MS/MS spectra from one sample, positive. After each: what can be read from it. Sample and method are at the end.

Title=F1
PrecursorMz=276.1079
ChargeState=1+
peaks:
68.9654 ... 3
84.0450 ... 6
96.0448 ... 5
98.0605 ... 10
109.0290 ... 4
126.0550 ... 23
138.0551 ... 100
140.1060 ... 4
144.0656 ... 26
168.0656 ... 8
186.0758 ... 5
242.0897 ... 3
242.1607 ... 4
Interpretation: [M+H-H2O]+ of C11H19NO8, probably N-Acetylmuramic Acid, CC(=O)NC1C(O)OC(CO)C(O)C1OC(C)C(=O)O. Likely class: Organooxygen compounds. Estimated probability 0.77. Elutes at 1.5 min.
Structure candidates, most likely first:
- N-Acetylmuramic Acid, CC(=O)NC1C(O)OC(CO)C(O)C1OC(C)C(=O)O as [M+H-H2O]+: 77%
- CC(O)=NC1C2OCC(O2)C(O)C1OC(C)C(=O)O as [M+H]+: 13%
- other: 10%
Peaks:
- 186.0758 C8H12NO4+ (loss of C3H6O3)
- 168.0656 C8H10NO3+
- 144.0656 C6H10NO3+
- 138.0551 C7H8NO2+
- 126.0550 C6H8NO2+
- 109.0290 C6H5O2+
- 98.0605 C5H8NO+
- 96.0448 C5H6NO+
- 84.0450 C4H6NO+

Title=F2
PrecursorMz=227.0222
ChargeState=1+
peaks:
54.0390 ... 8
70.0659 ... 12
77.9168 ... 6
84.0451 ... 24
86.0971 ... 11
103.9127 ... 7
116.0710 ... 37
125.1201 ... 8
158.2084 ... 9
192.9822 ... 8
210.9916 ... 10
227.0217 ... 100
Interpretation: Likely inorganic or metal-containing ion. This scan alone may not settle the call. Estimated probability 0.78. Elutes at 1.6 min.

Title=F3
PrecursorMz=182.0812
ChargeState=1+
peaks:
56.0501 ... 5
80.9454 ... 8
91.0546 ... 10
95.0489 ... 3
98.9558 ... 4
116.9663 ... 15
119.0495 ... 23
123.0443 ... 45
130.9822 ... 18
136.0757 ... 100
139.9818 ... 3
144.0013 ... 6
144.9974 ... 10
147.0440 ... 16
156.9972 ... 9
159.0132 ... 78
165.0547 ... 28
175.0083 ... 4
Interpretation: [M+H]+ of C9H11NO3, probably Tyrosine, NC(Cc1ccc(O)cc1)C(=O)O. Estimated probability 0.87. Elutes at 1.2 min.
Structure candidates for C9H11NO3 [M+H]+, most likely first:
- Tyrosine, NC(Cc1ccc(O)cc1)C(=O)O: 87%
- other: 13%
Peaks:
- 165.0547 C9H9O3+ (loss of NH3)
- 147.0440 C9H7O2+ (loss of H2O + NH3)
- 136.0757 C8H10NO+ tyrosine immonium
- 123.0443 C7H7O2+ (loss of C2H5NO)
- 119.0495 C8H7O+ (loss of CH5NO2)
- 91.0546 C7H7+ benzyl/tropylium
- 56.0501 C3H6N+

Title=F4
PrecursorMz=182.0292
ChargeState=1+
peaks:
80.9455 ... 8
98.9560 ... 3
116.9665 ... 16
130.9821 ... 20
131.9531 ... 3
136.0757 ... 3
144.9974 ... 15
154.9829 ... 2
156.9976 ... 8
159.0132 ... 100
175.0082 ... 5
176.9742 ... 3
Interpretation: Likely inorganic or metal-containing ion. This scan alone may not settle the call. Estimated probability 0.78. Elutes at 1.1 min.

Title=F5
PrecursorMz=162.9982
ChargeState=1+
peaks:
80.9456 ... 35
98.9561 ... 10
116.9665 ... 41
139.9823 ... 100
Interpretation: Likely inorganic or metal-containing ion. Estimated probability 0.80. Elutes at 1.7 min.

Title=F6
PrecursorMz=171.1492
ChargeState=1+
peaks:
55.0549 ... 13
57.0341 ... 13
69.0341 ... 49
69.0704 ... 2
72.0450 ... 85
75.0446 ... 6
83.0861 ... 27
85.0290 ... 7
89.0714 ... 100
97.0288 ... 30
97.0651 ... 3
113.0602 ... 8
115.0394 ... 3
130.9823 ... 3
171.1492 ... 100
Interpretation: Tentatively 3-Cyclohexyl-1,1-dimethylurea, CN(C)C(=O)NC1CCCCC1 or a related isomer (C9H18N2O, [M+H]+). Estimated probability 0.54. Elutes at 1.2 min.
Structure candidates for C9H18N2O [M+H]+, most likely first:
- 3-Cyclohexyl-1,1-dimethylurea, CN(C)C(=O)NC1CCCCC1: 42%
- other: 58%
Peaks:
- 171.1492 C9H19N2O+ (precursor)
- 89.0714 C3H9N2O+ (loss of C6H10)
- 83.0861 C6H11+ (loss of C3H8N2O)
- 72.0450 C3H6NO+ (loss of C6H13N)
- 69.0341 C4H5O+
- 57.0341 C3H5O+
- 55.0549 C4H7+

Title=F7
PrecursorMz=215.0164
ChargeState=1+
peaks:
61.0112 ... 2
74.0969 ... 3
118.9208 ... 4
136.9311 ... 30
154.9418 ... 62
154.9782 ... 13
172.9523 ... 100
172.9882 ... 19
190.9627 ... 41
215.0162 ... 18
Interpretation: Likely inorganic or metal-containing ion. Estimated probability 0.80. Elutes at 1.0 min.

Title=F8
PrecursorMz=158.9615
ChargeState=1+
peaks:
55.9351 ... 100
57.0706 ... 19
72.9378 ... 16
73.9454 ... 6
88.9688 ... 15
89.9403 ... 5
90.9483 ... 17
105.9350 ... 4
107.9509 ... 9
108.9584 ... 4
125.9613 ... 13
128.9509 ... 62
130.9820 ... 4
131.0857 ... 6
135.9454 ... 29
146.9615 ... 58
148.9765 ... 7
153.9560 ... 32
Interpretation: Likely inorganic or metal-containing ion. Estimated probability 0.80. Elutes at 1.8 min.

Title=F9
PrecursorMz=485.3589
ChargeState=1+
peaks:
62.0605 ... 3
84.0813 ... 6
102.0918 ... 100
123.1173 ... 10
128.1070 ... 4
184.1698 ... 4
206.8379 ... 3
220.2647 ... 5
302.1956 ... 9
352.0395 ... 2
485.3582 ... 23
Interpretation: [M+H]+ of C26H48N2O6, probably CC1(C)CC(OC(=O)CCC(=O)OC2CC(C)(C)N(CCO)C(C)(C)C2)CC(C)(C)N1CCO. Estimated probability 0.72. Elutes at 1.6 min.
Structure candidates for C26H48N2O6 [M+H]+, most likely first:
- CC1(C)CC(OC(=O)CCC(=O)OC2CC(C)(C)N(CCO)C(C)(C)C2)CC(C)(C)N1CCO: 72%
- CCON1C(C)(C)CC(OC(=O)CCC(=O)OC2CC(C)(C)N(OCC)C(C)(C)C2)CC1(C)C: 4%
- other: 24%
Peaks:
- 485.3582 C26H49N2O6+ (precursor)
- 184.1698 C11H22NO+ (*C1CC(C)(C)N(CCO)C(C)(C)C1)
- 128.1070 C7H14NO+
- 123.1173 C9H15+
- 102.0918 C5H12NO+
- 84.0813 C5H10N+ tetrahydropyridinium (piperidine type)

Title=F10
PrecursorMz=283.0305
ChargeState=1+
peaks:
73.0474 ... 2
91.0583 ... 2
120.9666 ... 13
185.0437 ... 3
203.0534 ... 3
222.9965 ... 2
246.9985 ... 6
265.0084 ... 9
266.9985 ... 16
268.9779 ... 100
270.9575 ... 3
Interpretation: Likely inorganic or metal-containing ion. Estimated probability 0.80. Elutes at 1.0 min.

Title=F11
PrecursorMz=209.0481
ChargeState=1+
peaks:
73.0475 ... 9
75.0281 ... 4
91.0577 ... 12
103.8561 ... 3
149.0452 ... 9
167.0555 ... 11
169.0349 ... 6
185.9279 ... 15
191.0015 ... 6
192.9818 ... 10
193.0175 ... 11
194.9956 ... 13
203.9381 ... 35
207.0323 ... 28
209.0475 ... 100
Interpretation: Likely siloxane background ion. This scan alone may not settle the call. Estimated probability 0.93. Elutes at 1.4 min.

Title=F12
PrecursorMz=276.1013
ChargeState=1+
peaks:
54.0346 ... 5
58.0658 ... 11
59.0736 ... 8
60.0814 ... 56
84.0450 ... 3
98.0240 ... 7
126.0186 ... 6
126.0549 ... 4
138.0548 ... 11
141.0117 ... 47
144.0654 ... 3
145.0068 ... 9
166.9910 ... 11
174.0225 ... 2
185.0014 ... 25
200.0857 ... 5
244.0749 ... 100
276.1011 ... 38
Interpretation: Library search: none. No formula scored well. Mass differences fit CH4O to 244.0749. By mass alone: 126.0186 C5H4NO3+, 98.0240 C4H4NO2+, 60.0814 C3H10N+. Elutes at 1.2 min.

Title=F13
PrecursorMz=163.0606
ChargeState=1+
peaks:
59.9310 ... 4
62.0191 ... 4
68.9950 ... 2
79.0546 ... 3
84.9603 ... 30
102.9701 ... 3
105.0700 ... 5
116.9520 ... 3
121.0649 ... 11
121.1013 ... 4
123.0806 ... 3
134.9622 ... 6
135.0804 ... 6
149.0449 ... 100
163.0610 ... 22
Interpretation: Likely siloxane background ion. Estimated probability 0.95. Elutes at 1.1 min.

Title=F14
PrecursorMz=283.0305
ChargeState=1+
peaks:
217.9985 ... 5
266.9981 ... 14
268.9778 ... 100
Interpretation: Likely inorganic or metal-containing ion. Estimated probability 0.80. Elutes at 1.8 min.

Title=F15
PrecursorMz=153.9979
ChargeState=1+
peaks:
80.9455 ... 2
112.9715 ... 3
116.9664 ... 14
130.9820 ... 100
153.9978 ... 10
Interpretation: Likely inorganic or metal-containing ion. Estimated probability 0.80. Elutes at 1.3 min.

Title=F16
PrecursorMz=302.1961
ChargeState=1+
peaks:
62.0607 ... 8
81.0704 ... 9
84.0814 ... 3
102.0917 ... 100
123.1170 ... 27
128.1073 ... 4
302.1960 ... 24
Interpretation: [M+H]+ of C15H27NO5; best candidate, uncertain: CC1(C)CC(OC(=O)CCC(=O)O)CC(C)(C)N1CCO. Estimated probability 0.65. Elutes at 1.4 min.
Structure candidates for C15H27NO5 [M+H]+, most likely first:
- CC1(C)CC(OC(=O)CCC(=O)O)CC(C)(C)N1CCO: 65%
- CC1(C)CC(O)CC(C)(C)N1CCOC(=O)CCC(=O)O: 5%
- CCON1C(C)(C)CC(OC(=O)CCC(=O)O)CC1(C)C: 4%
- CC(O)N1C(C)(C)CC(OC(=O)CCC(=O)O)CC1(C)C: 3%
- other: 23%
Peaks:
- 302.1960 C15H28NO5+ (precursor)
- 123.1170 C9H15+
- 102.0917 C5H12NO+
- 81.0704 C6H9+
- 62.0607 C2H8NO+

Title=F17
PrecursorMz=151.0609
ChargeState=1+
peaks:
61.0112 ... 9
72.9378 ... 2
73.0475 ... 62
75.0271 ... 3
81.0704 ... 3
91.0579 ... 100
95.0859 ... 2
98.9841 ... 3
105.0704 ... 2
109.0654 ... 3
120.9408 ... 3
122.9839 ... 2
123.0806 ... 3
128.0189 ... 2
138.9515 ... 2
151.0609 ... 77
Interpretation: Best ion formula, uncertain: C6H15S2+. Estimated probability 0.65. Elutes at 1.3 min.
Structure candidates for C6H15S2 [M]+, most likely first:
- CC[S+](CC)CCS (in silico): 20%
- other: 80%
Peaks:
- 151.0609 C6H15S2+ (precursor)
- 91.0579 C4H11S+ (loss of C2H4S)
- 61.0112 C2H5S+ (loss of C4H10S)

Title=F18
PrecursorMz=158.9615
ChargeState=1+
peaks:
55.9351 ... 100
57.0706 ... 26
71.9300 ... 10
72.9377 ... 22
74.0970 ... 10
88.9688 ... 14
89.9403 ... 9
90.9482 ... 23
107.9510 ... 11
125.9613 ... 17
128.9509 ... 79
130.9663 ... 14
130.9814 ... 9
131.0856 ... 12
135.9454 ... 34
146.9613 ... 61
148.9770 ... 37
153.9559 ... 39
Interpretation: Likely inorganic or metal-containing ion. Estimated probability 0.80. Elutes at 1.4 min.

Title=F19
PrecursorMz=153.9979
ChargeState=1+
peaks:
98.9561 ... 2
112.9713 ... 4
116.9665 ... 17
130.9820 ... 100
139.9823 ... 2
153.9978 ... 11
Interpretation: Likely inorganic or metal-containing ion. Estimated probability 0.80. Elutes at 1.7 min.

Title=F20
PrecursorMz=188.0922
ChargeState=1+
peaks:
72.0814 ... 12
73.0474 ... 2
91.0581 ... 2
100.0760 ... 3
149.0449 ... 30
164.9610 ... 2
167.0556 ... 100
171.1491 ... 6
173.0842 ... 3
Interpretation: Likely siloxane background ion. Estimated probability 0.95. Elutes at 1.1 min.

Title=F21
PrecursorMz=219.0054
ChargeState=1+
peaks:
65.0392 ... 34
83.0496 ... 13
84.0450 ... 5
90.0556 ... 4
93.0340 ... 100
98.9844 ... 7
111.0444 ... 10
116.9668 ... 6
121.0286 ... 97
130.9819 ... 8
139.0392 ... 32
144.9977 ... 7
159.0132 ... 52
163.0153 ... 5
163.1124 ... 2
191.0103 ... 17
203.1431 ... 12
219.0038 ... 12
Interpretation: Best ion formula, uncertain: C7H8O6P+. Estimated probability 0.83. Elutes at 1.0 min.
Peaks:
- 219.0038 C7H8O6P+ (precursor)
- 191.0103 C6H8O5P+ (loss of CO)
- 163.0153 C5H8O4P+ (loss of C2O2)
- 139.0392 C7H7O3+ (loss of HPO3)
- 121.0286 C7H5O2+ (loss of H3PO4)
- 111.0444 C6H7O2+
- 98.9844 H4O4P+
- 93.0340 C6H5O+
- 83.0496 C5H7O+
- 65.0392 C5H5+

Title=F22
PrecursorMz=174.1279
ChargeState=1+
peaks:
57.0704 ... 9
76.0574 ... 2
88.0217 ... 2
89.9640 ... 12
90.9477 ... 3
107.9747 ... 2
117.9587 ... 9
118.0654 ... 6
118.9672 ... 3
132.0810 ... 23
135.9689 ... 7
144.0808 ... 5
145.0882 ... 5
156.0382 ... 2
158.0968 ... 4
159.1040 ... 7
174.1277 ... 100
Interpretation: [M+H]+ of C12H15N; best candidate, uncertain: 2,2,4-Trimethyl-1,2-dihydroquinoline, CC1=CC(C)(C)Nc2ccccc21. Estimated probability 0.65. Elutes at 1.8 min.
Structure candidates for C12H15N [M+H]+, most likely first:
- 2,2,4-Trimethyl-1,2-dihydroquinoline, CC1=CC(C)(C)Nc2ccccc21: 65%
- 3-tert-butyl-1H-indole, CC(C)(C)c1c[nH]c2ccccc12: 6%
- 2-tert-butyl-3H-indole, CC(C)(C)C1=Nc2ccccc2C1: 4%
- other: 25%
Peaks:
- 174.1277 C12H16N+ (precursor)
- 159.1040 C11H13N+•
- 158.0968 C11H12N+ (loss of CH4)
- 145.0882 C10H11N+•
- 144.0808 C10H10N+ (loss of C2H6)
- 132.0810 C9H10N+ (loss of C3H6)
- 118.0654 C8H8N+ (loss of C4H8)
- 57.0704 C4H9+

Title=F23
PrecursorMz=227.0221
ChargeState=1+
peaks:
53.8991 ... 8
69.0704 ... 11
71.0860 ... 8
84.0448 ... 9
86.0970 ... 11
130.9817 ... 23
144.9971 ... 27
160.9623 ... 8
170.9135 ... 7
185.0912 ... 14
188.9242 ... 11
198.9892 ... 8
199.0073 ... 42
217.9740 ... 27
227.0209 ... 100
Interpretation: Likely inorganic or metal-containing ion. This scan alone may not settle the call. Estimated probability 0.78. Elutes at 1.2 min.

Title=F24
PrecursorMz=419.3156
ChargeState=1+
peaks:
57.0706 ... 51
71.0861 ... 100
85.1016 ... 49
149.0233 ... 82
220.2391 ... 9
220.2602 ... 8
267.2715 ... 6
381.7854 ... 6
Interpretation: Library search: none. No formula scored well. By mass alone: 85.1016 C6H13+, 71.0861 C5H11+. Elutes at 1.5 min.

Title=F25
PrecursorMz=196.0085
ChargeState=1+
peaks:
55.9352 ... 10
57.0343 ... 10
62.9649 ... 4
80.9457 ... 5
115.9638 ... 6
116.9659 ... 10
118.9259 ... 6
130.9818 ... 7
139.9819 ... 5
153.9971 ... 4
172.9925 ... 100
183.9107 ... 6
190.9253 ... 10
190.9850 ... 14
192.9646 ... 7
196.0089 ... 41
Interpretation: Likely inorganic or metal-containing ion. Estimated probability 0.80. Elutes at 1.5 min.

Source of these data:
Organism: Synechococcus sp. PCC 7502
Instrument: Q Exactive HF
Sample: method: C18 reverse phase, positive ESI, Q Exactive HF; material: cell pellet; extract: methanol-water (4:1)
Title: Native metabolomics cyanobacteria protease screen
